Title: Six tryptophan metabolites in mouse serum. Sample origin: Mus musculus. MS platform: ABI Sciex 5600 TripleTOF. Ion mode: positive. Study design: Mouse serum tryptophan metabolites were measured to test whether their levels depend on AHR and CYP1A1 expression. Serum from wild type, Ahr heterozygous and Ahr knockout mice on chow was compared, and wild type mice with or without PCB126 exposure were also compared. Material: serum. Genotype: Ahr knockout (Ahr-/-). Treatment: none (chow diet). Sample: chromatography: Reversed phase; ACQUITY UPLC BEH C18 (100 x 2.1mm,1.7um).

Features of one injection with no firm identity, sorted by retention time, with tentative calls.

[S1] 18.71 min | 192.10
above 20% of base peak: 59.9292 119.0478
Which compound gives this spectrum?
Likely inorganic or metal-containing ion. This scan alone may not settle the call. (p = 0.78)

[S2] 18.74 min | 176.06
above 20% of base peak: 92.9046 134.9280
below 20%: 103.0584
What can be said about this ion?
Likely inorganic or metal-containing ion. This scan alone may not settle the call. (p = 0.78)

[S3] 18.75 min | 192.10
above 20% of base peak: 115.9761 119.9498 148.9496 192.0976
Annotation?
Likely inorganic or metal-containing ion. This scan alone may not settle the call. (p = 0.78)

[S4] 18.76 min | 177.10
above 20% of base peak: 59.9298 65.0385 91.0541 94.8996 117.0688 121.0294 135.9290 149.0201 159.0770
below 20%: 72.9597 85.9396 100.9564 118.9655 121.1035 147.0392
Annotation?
By mass alone: 65.0385 C5H5+. Formula: undetermined. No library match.

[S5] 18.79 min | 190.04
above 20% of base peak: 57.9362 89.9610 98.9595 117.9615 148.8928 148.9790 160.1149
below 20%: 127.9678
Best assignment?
Likely inorganic or metal-containing ion. This scan alone may not settle the call. (p = 0.78)

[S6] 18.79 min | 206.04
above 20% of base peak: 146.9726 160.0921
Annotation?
Likely inorganic or metal-containing ion. This scan alone may not settle the call. (p = 0.78)

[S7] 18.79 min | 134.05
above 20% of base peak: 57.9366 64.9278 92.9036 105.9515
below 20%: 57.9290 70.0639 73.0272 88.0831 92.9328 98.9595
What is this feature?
Likely inorganic or metal-containing ion. (p = 0.80)

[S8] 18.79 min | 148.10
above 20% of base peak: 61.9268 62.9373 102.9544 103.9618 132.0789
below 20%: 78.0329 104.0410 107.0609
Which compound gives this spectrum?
Likely inorganic or metal-containing ion. This scan alone may not settle the call. (p = 0.78)
